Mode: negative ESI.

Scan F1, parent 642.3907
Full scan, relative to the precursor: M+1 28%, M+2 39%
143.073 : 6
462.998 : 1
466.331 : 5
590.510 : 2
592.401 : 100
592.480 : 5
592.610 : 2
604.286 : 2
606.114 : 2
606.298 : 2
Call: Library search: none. Formula candidates: C37H57NO6P-, score 0.17. RT 2.8 min. CE 30.

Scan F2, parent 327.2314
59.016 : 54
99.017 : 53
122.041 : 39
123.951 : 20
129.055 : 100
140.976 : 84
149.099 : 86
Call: Best ion formula, uncertain: C22H31O2-. Much of the strong signal is not assigned to this ion. The spectrum may be mixed. RT 2.9 min. CE 30.

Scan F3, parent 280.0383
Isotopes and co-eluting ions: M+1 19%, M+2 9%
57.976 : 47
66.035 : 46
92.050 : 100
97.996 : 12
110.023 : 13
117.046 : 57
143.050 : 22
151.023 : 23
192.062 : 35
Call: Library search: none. Formula candidates: C11H10N3O4S-, score 0.42. Low-mass fragments fit 92.050 C6H6N-, 66.035 C4H4N-. RT 2.9 min. CE 30.

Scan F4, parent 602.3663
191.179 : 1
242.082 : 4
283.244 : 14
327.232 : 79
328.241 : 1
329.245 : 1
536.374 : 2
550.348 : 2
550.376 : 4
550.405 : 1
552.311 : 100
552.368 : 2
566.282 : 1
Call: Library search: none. Formula candidates: C34H52NO8-, score 0.17. RT 2.9 min. CE 30.

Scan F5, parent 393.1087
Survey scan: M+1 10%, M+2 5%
42.000 : 6
110.021 : 5
110.060 : 8 [C6H8NO-]
118.068 : 6
138.058 : 10
140.075 : 5
147.048 : 26
163.051 : 8 [C8H7N2O2-]
164.036 : 10 [C8H6NO3-]
164.072 : 100 [C9H10NO2-]
165.056 : 8 [C9H9O3-]
166.051 : 11 [C8H8NO3-]
168.061 : 6
169.069 : 16
181.059 : 9
182.046 : 14 [C8H8NO4-]
190.054 : 51
194.041 : 4
215.087 : 7 [C17H11-]
221.093 : 7
221.102 : 4
229.142 : 7
255.121 : 5
267.106 : 7
267.120 : 18
273.123 : 32
285.126 : 30
347.131 : 24
Call: C21H17N2O6-; most likely C21H18N2O6 as [M-H]-. No structure assigned. RT 2.9 min. CE 30.
Possible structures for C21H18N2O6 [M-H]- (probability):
41% O=C(NC(Cc1ccccc1)C(=O)O)C(=Cc1ccco1)NC(=O)c1ccco1
59% not listed

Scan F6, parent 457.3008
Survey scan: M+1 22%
129.021 : 7
130.088 : 6 [C6H12NO2-]
413.275 : 100 [C20H37N4O5-]
Call: Best ion formula, uncertain: C22H41N4O6-. RT 3.0 min. CE 30.

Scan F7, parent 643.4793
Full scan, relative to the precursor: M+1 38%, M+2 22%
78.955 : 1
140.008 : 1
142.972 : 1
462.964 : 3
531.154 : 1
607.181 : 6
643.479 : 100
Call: Best ion formula, uncertain: C35H68N2O6P-. RT 3.0 min. CE 30.

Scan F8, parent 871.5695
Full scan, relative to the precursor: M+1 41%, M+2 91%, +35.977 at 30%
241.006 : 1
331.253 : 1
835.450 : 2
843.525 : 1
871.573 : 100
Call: Best ion formula, uncertain: C47H84O12P-. RT 3.0 min. CE 30.

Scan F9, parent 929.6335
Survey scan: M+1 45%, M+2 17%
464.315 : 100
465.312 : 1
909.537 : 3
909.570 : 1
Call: A weak lead: LPE O-18:1, C23H48NO6P, [2M-H]-. Another ion of the same compound would help confirm this. RT 3.0 min. CE 30.

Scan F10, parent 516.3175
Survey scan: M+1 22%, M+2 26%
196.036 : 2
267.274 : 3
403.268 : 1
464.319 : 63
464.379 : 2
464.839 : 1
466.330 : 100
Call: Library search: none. Formula candidates: C30H46NO4S-, score 0.08. RT 3.0 min. CE 30.

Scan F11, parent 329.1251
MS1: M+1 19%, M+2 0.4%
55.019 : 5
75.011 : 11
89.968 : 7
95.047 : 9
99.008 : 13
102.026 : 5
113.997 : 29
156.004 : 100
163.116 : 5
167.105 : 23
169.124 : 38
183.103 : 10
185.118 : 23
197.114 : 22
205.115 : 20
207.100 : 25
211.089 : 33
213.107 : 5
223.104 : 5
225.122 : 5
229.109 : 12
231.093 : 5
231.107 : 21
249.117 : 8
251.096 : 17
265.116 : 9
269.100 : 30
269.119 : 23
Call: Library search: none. Formula: undetermined. Low-mass fragments fit 169.124 C10H17O2-, 99.008 C4H3O3-, 55.019 C3H3O-. RT 3.1 min. CE 30.

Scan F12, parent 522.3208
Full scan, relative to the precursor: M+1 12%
162.027 : 9
218.110 : 20
236.114 : 9
253.218 : 100 [C16H29O2-]
255.231 : 13
283.259 : 4
284.266 : 23
297.266 : 7
297.279 : 7 [C19H37O2-]
325.306 : 25
391.054 : 11
464.312 : 40 [C23H47NO6P-]
472.237 : 15
472.313 : 9
472.332 : 65
Call: A weak lead: LPE O-18:2, C23H46NO6P, [M+CH3COO]-. Another ion of the same compound would help confirm this. RT 3.1 min. CE 30.

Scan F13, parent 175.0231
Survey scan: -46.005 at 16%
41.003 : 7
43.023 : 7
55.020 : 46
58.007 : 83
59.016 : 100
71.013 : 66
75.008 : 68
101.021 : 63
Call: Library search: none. Formula: undetermined. Low-mass fragments fit 75.008 C2H3O3-, 71.013 C3H3O2-, 41.003 C2HO-. RT 3.1 min. CE 30.

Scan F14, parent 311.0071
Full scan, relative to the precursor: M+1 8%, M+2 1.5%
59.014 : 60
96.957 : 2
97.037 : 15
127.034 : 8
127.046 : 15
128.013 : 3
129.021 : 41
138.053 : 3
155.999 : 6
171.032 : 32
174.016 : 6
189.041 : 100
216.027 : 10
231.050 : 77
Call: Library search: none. Formula: undetermined. Losses from the precursor: SO3 to 231.050. Low-mass fragments fit 59.014 C2H3O2-. RT 3.1 min. CE 30.

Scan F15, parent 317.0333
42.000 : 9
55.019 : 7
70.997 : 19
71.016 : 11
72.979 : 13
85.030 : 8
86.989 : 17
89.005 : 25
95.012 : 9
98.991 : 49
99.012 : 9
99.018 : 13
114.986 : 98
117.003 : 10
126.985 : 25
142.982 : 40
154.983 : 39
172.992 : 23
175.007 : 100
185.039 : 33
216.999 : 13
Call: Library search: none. Formula: undetermined. Low-mass fragments fit 85.030 C4H5O2-, 55.019 C3H3O-. RT 3.1 min. CE 30.

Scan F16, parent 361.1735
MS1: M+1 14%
114.056 : 100 [C5H8NO2-]
119.050 : 3
154.044 : 2
184.115 : 6
195.110 : 4
217.017 : 5
225.130 : 7
227.164 : 7
228.105 : 68
246.116 : 15 [C17H14N2-•]
299.166 : 3
299.177 : 13 [C18H23N2O2-]
325.199 : 5
Call: Best ion formula, uncertain: C19H25N2O5-. A better scan would help confirm this. RT 3.1 min. CE 30.

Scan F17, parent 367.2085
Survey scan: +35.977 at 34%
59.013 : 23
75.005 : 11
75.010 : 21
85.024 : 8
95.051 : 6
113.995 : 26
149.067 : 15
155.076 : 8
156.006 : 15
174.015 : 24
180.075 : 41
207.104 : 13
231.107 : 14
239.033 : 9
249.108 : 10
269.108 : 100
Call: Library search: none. Formula: undetermined. Low-mass fragments fit 95.051 C6H7O-, 59.013 C2H3O2-. RT 3.1 min. CE 30.

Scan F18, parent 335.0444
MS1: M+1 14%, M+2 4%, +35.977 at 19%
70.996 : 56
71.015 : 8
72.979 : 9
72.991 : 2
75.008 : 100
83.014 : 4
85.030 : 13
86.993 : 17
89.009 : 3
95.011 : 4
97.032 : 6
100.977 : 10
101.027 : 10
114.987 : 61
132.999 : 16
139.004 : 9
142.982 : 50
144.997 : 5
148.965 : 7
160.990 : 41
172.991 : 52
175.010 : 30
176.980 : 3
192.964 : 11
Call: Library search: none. Formula: undetermined. Losses from the precursor: C6H10O5 to 172.991. Low-mass fragments fit 85.030 C4H5O2-, 75.008 C2H3O3-. RT 3.1 min. CE 30.

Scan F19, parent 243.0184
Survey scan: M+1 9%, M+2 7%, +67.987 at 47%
61.988 : 6
96.961 : 100 [HO4S-]
243.016 : 61 [precursor]
Call: C6H11O8S-; most likely C6H12O8S as [M-H]-. No structure assigned. RT 3.1 min. CE 30.
Possible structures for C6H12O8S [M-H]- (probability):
12% CC1OC(OS(=O)(=O)O)C(O)C(O)C1O
7% CC1OC(O)C(O)C(OS(=O)(=O)O)C1O
6% [(2S)-3,4,5-trihydroxyoxan-2-yl]methyl hydrogen sulfate, O=S(=O)(O)OCC1OCC(O)C(O)C1O
5% CC(OS(=O)(=O)O)C(O)C(O)C(O)C=O
70% not listed

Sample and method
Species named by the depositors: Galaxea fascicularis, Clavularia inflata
Mass spectrometer: ABI Sciex 6600 TripleTOF
Preparation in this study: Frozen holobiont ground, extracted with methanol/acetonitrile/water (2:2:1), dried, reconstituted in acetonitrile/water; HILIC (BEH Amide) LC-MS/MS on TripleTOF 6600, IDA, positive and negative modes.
Sample metadata: treatment: heat stress (33 °C); material: whole coral holobiont; method: HILIC, negative mode; time: 72 h
Project: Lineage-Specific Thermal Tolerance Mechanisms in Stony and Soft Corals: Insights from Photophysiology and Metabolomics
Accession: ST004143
